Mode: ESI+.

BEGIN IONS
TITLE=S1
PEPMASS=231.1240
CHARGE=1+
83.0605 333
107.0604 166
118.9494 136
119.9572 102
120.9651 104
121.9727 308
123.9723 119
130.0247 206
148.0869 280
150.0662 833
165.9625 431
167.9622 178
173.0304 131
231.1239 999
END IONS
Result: Composition C12H15N4O+; not identified further. A better scan would help confirm this. Retention 375 s.

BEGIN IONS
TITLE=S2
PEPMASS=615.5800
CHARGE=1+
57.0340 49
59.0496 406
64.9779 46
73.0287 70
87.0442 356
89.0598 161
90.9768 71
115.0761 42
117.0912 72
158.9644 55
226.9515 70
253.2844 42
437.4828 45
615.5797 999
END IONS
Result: Likely inorganic or metal-containing ion. A better scan would help confirm this. Estimated probability 0.78. Retention 413 s.

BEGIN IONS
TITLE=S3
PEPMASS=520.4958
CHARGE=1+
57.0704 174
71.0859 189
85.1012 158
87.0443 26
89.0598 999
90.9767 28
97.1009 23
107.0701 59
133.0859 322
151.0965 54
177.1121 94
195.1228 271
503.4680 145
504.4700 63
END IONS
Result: Tentatively 2-[2-[2-(2-docosoxyethoxy)ethoxy]ethoxy]ethanol, CCCCCCCCCCCCCCCCCCCCCCOCCOCCOCCOCCO or a related isomer (C30H62O5, [M+NH4]+). Likely class: Organooxygen compounds. Estimated probability 0.58. Retention 401 s.
Peak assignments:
  57.0704 C4H9+
  71.0859 C5H11+
  85.1012 C6H13+
  107.0701 C4H11O3+
  151.0965 C6H15O4+
  195.1228 C8H19O5+
  503.4680 C30H63O5+ loss of NH3
Possible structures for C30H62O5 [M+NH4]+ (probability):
  58% 2-[2-[2-(2-docosoxyethoxy)ethoxy]ethoxy]ethanol, CCCCCCCCCCCCCCCCCCCCCCOCCOCCOCCOCCO
  42% something else

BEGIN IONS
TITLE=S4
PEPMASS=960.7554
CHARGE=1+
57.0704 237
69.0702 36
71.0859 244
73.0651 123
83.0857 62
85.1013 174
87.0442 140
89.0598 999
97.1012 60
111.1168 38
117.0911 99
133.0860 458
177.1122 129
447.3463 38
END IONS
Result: Ion C50H106NO15+, likely [M+NH4]+ of C50H102O15; structure open. Estimated probability 0.89. Retention 393 s.
Peak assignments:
  57.0704 C4H9+
  71.0859 C5H11+
  73.0651 C4H9O+
  83.0857 C6H11+
  85.1013 C6H13+
  87.0442 C4H7O2+
  89.0598 C4H9O2+
  97.1012 C7H13+
  117.0911 C6H13O2+
  133.0860 C6H13O3+
  177.1122 C8H17O4+
Possible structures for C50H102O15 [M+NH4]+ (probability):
  15% CCCCCCCCCCCCCCCCCCCCCCOCCOCCOCCOCCOCCOCCOCCOCCOCCOCCOCCOCCOCCOCCO (in silico)
  85% something else

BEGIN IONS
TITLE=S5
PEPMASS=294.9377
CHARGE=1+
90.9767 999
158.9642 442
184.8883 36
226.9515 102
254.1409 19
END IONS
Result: Likely inorganic or metal-containing ion. Estimated probability 0.80. Retention 408 s.

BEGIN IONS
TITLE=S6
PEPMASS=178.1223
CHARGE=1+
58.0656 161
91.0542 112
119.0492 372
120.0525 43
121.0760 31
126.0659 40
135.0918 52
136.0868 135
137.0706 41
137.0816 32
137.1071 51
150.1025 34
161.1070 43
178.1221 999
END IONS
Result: Ion C11H16NO+, likely [M]+ of C11H16NO; structure open. A better scan would help confirm this. Estimated probability 0.79. Retention 396 s.
Peak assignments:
  58.0656 C3H8N+
  91.0542 C7H7+ loss of C4H9NO
  119.0492 C8H7O+ loss of C3H9N
  178.1221 C11H16NO+ (precursor)
Possible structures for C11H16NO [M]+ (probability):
  29% trimethyl(phenacyl)azanium, C[N+](C)(C)CC(=O)c1ccccc1
  4% (3-formylphenyl)methyl-trimethylazanium, C[N+](C)(C)Cc1cccc(C=O)c1
  3% (2-formylphenyl)methyl-trimethylazanium, C[N+](C)(C)Cc1ccccc1C=O
  64% something else

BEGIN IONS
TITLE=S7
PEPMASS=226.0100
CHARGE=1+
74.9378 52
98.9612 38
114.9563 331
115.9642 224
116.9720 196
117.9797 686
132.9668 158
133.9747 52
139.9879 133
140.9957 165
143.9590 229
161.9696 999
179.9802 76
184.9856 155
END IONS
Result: Likely inorganic or metal-containing ion. Estimated probability 0.80. Retention 382 s.

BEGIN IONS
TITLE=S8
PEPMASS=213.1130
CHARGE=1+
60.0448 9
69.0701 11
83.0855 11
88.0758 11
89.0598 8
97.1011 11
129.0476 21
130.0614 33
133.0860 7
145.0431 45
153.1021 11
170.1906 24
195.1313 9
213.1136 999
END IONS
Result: Ion formula probably C11H17O4+. The call may need more than this one scan. Retention 415 s.

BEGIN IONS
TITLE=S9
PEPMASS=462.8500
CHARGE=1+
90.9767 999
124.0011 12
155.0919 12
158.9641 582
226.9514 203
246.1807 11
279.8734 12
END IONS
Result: Likely salt cluster ion: C4H8O10Cl2Na6K+. Estimated probability 0.87. Retention 412 s.

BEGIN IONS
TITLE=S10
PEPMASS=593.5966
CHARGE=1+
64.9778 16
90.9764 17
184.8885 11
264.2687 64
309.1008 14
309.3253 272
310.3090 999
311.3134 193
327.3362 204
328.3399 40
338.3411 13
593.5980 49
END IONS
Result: [M+H]+ of C38H76N2O2; probably CCCCCCCCCCCCCCCCCC(=O)NCCNC(=O)CCCCCCCCCCCCCCCCC or a near isomer. Likely class: Fatty Acyls. Estimated probability 0.75. Retention 420 s.
Peak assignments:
  264.2687 C18H34N+
  309.3253 C20H41N2+
  310.3090 C20H40NO+
  327.3362 C20H43N2O+
  593.5980 C38H77N2O2+ (precursor)
Possible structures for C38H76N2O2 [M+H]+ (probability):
  75% CCCCCCCCCCCCCCCCCC(=O)NCCNC(=O)CCCCCCCCCCCCCCCCC
  25% something else

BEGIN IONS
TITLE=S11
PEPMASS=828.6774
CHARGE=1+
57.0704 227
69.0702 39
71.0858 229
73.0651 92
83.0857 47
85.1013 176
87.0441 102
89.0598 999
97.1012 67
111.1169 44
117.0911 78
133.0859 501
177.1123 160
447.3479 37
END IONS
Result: Ion formula probably C44H94NO12+. Estimated probability 0.69. Retention 395 s.
Peak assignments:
  57.0704 C4H9+
  71.0858 C5H11+
  73.0651 C4H9O+
  83.0857 C6H11+
  85.1013 C6H13+
  87.0441 C4H7O2+
  97.1012 C7H13+
  111.1169 C8H15+
  117.0911 C6H13O2+
Possible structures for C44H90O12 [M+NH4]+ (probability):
  17% CCCCCCCCCCCCCCCCCCCCCCOCCOCCOCCOCCOCCOCCOCCOCCOCCOCCOCCO (in silico)
  83% something else

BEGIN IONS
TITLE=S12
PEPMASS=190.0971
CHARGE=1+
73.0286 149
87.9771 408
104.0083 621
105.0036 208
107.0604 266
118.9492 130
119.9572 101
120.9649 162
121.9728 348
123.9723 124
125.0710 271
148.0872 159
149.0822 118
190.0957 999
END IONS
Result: Precursor loses C2H2O to 148.0872. Small ions: 107.0604 C6H7N2+. Formula: undetermined. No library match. Retention 386 s.

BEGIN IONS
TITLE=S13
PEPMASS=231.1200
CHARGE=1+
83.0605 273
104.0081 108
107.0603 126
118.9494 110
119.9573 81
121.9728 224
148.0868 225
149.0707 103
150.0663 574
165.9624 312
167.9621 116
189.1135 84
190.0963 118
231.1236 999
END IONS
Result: Small ions: 107.0603 C6H7N2+, 83.0605 C4H7N2+. Formula: undetermined. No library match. Retention 385 s.

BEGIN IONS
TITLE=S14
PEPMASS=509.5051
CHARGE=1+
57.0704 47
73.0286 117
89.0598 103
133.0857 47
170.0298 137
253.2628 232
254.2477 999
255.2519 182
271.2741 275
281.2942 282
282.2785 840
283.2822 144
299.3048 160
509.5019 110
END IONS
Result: [M+H]+ of C32H64N2O2; probably N-[2-(tetradecanoylamino)ethyl]hexadecanamide, CCCCCCCCCCCCCCCC(=O)NCCNC(=O)CCCCCCCCCCCCC or a near isomer. Estimated probability 0.78. Retention 416 s.
Peak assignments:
  57.0704 C4H9+
  73.0286 C3H5O2+
  253.2628 C16H33N2+
  254.2477 C16H32NO+
  271.2741 C16H35N2O+
  281.2942 C18H37N2+
  282.2785 C18H36NO+
  299.3048 C18H39N2O+
  509.5019 C32H65N2O2+ (precursor)
Possible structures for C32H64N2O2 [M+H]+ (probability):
  78% N-[2-(tetradecanoylamino)ethyl]hexadecanamide, CCCCCCCCCCCCCCCC(=O)NCCNC(=O)CCCCCCCCCCCCC
  22% something else

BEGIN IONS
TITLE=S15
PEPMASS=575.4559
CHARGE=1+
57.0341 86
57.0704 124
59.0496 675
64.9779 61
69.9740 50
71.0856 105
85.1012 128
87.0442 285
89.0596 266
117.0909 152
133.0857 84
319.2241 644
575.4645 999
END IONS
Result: Small ions: 89.0596 C4H9O2+, 87.0442 C4H7O2+, 85.1012 C6H13+, 71.0856 C5H11+, 59.0496 C3H7O+, 57.0704 C4H9+, 57.0341 C3H5O+. Commonly read as 89.0596 (polyethylene glycol unit), though other structures fit. Formula: undetermined. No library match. Retention 386 s.

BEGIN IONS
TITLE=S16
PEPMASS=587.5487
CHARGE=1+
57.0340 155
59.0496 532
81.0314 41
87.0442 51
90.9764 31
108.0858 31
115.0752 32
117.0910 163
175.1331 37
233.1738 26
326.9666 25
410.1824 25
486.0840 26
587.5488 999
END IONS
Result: Likely inorganic or metal-containing ion. A better scan would help confirm this. Estimated probability 0.78. Retention 400 s.

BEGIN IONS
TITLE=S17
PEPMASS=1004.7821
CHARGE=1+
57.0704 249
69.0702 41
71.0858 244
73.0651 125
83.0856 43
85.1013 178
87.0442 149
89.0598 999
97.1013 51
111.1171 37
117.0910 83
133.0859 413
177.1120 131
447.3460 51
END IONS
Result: Small ions: 97.1013 C7H13+, 89.0598 C4H9O2+, 87.0442 C4H7O2+, 85.1013 C6H13+, 73.0651 C4H9O+, 71.0858 C5H11+, 57.0704 C4H9+. Commonly read as 89.0598 (polyethylene glycol unit), though other structures fit. Formula: undetermined. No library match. Retention 392 s.

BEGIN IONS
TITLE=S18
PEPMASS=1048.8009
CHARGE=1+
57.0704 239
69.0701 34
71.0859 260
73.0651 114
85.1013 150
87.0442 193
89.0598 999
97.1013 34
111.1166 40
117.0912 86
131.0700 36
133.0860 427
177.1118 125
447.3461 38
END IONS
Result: Small ions: 89.0598 C4H9O2+, 87.0442 C4H7O2+, 85.1013 C6H13+, 73.0651 C4H9O+, 71.0859 C5H11+, 57.0704 C4H9+. Commonly read as 89.0598 (polyethylene glycol unit), though other structures fit. Formula: undetermined. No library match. Retention 392 s.

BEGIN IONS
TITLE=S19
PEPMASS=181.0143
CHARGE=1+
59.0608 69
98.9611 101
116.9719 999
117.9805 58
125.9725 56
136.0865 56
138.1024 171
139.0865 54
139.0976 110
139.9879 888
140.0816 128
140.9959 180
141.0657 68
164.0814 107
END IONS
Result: Likely nickel adduct ion: NiC6H9N3+. Estimated probability 0.54. Retention 408 s.

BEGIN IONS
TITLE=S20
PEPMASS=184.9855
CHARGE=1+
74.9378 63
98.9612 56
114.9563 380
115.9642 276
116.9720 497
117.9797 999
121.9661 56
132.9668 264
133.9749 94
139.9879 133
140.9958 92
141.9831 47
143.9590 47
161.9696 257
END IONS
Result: Likely inorganic or metal-containing ion. Estimated probability 0.80. Retention 404 s.

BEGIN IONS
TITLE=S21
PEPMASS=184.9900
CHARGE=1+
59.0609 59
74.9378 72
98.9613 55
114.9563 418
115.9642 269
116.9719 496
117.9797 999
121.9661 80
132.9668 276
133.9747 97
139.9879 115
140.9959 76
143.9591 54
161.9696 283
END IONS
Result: Likely inorganic or metal-containing ion. Estimated probability 0.80. Retention 415 s.

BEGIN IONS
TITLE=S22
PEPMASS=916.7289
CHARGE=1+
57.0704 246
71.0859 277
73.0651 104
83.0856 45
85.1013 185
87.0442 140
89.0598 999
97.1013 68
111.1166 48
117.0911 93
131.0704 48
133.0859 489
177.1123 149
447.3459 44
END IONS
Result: Small ions: 97.1013 C7H13+, 89.0598 C4H9O2+, 87.0442 C4H7O2+, 85.1013 C6H13+, 73.0651 C4H9O+, 71.0859 C5H11+, 57.0704 C4H9+. Commonly read as 89.0598 (polyethylene glycol unit), though other structures fit. Formula: undetermined. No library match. Retention 393 s.

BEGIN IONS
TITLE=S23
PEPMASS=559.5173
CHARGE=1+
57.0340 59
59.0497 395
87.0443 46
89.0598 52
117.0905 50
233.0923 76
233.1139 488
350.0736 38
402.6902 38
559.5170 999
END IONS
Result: Ion formula probably C36H67N2O2+. A better scan would help confirm this. Retention 384 s.

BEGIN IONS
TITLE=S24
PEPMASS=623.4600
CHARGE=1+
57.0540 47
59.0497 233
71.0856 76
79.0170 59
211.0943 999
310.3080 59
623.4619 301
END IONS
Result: Ion formula probably C38H64NaO5+. This ion alone may not settle the call. Estimated probability 0.51. Retention 383 s.
Peak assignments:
  59.0497 C3H7O+
  71.0856 C5H11+
  79.0170 C5H3O+
  211.0943 C9H16NaO4+
  623.4619 C38H64NaO5+ (precursor)

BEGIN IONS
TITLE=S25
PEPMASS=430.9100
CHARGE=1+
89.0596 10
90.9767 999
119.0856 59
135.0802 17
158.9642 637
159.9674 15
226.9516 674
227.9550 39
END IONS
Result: Likely inorganic or metal-containing ion. Estimated probability 0.80. Retention 411 s.

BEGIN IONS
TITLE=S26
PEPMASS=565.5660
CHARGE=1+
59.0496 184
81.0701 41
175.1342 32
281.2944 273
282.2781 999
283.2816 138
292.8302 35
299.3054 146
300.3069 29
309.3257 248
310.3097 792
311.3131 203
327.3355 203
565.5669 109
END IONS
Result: [M+H]+ of C36H72N2O2; probably N-[2-(hexadecanoylamino)ethyl]octadecanamide, CCCCCCCCCCCCCCCCCC(=O)NCCNC(=O)CCCCCCCCCCCCCCC or a near isomer. Likely class: Fatty Acyls. Estimated probability 0.73. Retention 388 s.
Peak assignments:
  59.0496 C3H7O+
  81.0701 C6H9+
  281.2944 C18H37N2+
  282.2781 C18H36NO+
  299.3054 C18H39N2O+
  309.3257 C20H41N2+
  310.3097 C20H40NO+
  327.3355 C20H43N2O+
  565.5669 C36H73N2O2+ (precursor)
Possible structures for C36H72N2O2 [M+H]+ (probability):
  73% N-[2-(hexadecanoylamino)ethyl]octadecanamide, CCCCCCCCCCCCCCCCCC(=O)NCCNC(=O)CCCCCCCCCCCCCCC
  27% something else

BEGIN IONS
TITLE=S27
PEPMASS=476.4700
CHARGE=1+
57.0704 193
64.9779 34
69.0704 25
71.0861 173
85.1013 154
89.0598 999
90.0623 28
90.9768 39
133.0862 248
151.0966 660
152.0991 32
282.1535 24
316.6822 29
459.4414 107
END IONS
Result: Tentatively 2-[2-(2-docosoxyethoxy)ethoxy]ethanol, CCCCCCCCCCCCCCCCCCCCCCOCCOCCOCCO or a related isomer (C28H58O4, [M+NH4]+). Likely class: Organooxygen compounds. Estimated probability 0.67. Retention 403 s.
Peak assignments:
  57.0704 C4H9+
  71.0861 C5H11+
  85.1013 C6H13+
  151.0966 C6H15O4+
  459.4414 C28H59O4+ loss of NH3
Possible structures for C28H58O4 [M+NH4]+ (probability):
  67% 2-[2-(2-docosoxyethoxy)ethoxy]ethanol, CCCCCCCCCCCCCCCCCCCCCCOCCOCCOCCO
  4% 1-[2-[2-(2-undecoxyethoxy)ethoxy]ethoxy]undecane, CCCCCCCCCCCOCCOCCOCCOCCCCCCCCCCC
  29% something else

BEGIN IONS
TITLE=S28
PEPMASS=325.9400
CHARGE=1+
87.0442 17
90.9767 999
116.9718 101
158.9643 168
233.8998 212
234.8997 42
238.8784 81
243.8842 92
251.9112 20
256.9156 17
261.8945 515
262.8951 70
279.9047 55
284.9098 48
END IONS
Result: Likely inorganic or metal-containing ion. Estimated probability 0.80. Retention 389 s.

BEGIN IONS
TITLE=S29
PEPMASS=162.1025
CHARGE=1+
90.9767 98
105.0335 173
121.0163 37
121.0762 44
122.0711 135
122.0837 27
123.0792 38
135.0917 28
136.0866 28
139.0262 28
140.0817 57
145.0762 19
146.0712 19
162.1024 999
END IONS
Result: Ion C9H12N3+, likely [M+H]+ of C9H11N3; structure open. Retention 419 s.

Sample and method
Organism: Homo sapiens
Mass spectrometer: Q Exactive
Study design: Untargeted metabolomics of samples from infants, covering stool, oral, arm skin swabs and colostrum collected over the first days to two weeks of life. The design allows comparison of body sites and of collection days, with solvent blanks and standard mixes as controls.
Time: day 2
Extract: ethanol-water (9:1)
Method: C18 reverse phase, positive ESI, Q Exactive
Material: arm skin swab
Tags: SEED, untargeted metabolomics, fecal
Accession: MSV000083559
